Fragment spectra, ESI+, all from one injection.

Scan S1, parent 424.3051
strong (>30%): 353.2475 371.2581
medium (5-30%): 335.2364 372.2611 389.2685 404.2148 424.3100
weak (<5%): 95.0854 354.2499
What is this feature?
Likely 3-Dehydrocholic acid, CC(CCC(=O)O)C1CCC2C3C(O)CC4CC(=O)CCC4(C)C3CC(O)C12C or a close isomer (C24H38O5, [M+NH4]+). Class: Steroids and steroid derivatives. Retention 4.9 min.
Peak assignments: 335.2364 C24H31O+ | 353.2475 C24H33O2+ | 371.2581 C24H35O3+ | 389.2685 C24H37O4+ | 424.3100 C24H42NO5+ (precursor)
Structure candidates for C24H38O5 [M+NH4]+, most likely first: 0.39 3-Dehydrocholic acid, CC(CCC(=O)O)C1CCC2C3C(O)CC4CC(=O)CCC4(C)C3CC(O)C12C | 0.61 none of these

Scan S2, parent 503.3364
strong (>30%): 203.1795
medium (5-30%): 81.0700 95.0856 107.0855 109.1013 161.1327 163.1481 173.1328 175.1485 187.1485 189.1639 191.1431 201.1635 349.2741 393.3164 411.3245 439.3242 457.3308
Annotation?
Likely Medicagenic acid, CC1(C)CCC2(C(=O)O)CCC3(C)C(=CCC4C5(C)CC(O)C(O)C(C)(C(=O)O)C5CCC43C)C2C1 or a close isomer (C30H46O6, [M+H]+). Class: Prenol lipids. Retention 4.9 min.
Peak assignments: 81.0700 C6H9+ | 95.0856 C7H11+ | 107.0855 C8H11+ | 109.1013 C8H13+ | 161.1327 C12H17+ | 163.1481 C12H19+ | 173.1328 C13H17+ | 175.1485 C13H19+ | 187.1485 C14H19+ | 189.1639 C14H21+ | 191.1431 C13H19O+ | 201.1635 C15H21+ | 203.1795 C15H23+ | 349.2741 C22H37O3+ | 393.3164 C28H41O+ | 411.3245 C28H43O2+ | 457.3308 C29H45O4+
Structure candidates for C30H46O6 [M+H]+, most likely first: 0.35 Medicagenic acid, CC1(C)CCC2(C(=O)O)CCC3(C)C(=CCC4C5(C)CC(O)C(O)C(C)(C(=O)O)C5CCC43C)C2C1 | 0.65 none of these

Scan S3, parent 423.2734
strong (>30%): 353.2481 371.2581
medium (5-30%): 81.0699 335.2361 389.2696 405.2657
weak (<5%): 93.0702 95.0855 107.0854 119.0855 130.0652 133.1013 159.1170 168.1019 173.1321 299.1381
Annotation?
Ion formula C24H39O6+; adduct and structure open. Retention 4.9 min.

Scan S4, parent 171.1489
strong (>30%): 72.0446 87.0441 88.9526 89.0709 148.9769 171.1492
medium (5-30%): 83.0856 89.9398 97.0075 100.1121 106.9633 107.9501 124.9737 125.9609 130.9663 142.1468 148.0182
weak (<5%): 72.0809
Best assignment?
Ion C9H19N2O+, likely [M+H]+ of C9H18N2O; structure open. Much of the strong signal is not assigned to this ion. Retention 4.9 min.

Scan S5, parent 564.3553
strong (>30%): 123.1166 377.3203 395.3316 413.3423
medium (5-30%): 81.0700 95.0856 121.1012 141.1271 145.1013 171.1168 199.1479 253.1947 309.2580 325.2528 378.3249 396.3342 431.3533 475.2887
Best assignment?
Ion C28H54NO8S+, likely [M+NH4]+ of C28H50O8S; structure open. Retention 5.0 min.

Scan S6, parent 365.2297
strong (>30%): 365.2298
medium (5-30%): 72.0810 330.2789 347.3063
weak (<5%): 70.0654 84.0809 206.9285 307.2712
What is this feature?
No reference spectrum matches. No formula scored well. Low-mass fragments fit 84.0809 C5H10N+, 72.0810 C4H10N+, 70.0654 C4H8N+. Possible markers: 70.0654 (proline immonium). Retention 4.9 min.

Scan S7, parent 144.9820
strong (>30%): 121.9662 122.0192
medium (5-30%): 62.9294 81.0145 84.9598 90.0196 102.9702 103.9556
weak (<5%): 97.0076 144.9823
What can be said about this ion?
Likely inorganic or metal-containing ion. Retention 4.9 min.

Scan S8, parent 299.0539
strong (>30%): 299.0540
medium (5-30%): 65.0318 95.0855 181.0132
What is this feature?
Tentative composition C16H11O6+. Retention 5.0 min.

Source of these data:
Species: Mus musculus
Mass spectrometer: Q Exactive
Study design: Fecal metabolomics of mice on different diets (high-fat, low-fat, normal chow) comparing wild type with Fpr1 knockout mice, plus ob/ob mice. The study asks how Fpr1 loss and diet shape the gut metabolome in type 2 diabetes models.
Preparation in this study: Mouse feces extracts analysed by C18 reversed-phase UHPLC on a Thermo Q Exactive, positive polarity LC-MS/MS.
This injection: genotype: ob/ob leptin-deficient; medium: normal chow diet; material: feces
Data set: SEED - Fpr1
MassIVE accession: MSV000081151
